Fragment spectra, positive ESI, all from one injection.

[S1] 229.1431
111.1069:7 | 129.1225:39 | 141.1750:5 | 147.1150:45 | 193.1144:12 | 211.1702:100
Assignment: Best ion formula, uncertain: C12H21O4+. A better scan would help confirm this. Much of the strong signal is not assigned to this ion. tR 47 s.

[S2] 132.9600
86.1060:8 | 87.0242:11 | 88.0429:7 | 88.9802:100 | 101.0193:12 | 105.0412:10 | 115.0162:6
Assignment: Reads as inorganic or metal-containing ion. A better scan would help confirm this. Confidence 0.78. tR 47 s.

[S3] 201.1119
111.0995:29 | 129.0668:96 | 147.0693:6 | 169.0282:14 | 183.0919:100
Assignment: Best ion formula, uncertain: C10H17O4+. A better scan would help confirm this. Much of the strong signal is not assigned to this ion. tR 47 s.

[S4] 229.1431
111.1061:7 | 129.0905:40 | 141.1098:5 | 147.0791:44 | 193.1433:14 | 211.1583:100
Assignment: Best ion formula, uncertain: C12H21O4+. A better scan would help confirm this. Much of the strong signal is not assigned to this ion. tR 48 s.

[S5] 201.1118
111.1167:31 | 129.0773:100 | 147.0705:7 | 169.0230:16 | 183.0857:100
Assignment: Best ion formula, uncertain: C10H17O4+. A better scan would help confirm this. Much of the strong signal is not assigned to this ion. tR 46 s.

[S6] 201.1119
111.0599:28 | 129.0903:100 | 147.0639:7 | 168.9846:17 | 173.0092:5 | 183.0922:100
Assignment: Best ion formula, uncertain: C10H17O4+. A better scan would help confirm this. Much of the strong signal is not assigned to this ion. tR 48 s.

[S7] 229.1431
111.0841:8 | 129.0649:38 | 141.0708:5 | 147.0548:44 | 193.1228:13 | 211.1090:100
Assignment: Neutral losses: 2 H2O to 193.1228. Composition C12H21O4+; not identified further. A better scan would help confirm this. Much of the strong signal is not assigned to this ion. tR 49 s.

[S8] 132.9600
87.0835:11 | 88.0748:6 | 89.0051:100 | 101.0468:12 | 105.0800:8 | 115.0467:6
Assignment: Reads as inorganic or metal-containing ion. A better scan would help confirm this. Confidence 0.78. tR 49 s.

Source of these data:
Source: Homo sapiens
MS platform: LTQ Orbitrap Velos (Thermo Scientific)
Run details: material: maternal plasma
Title: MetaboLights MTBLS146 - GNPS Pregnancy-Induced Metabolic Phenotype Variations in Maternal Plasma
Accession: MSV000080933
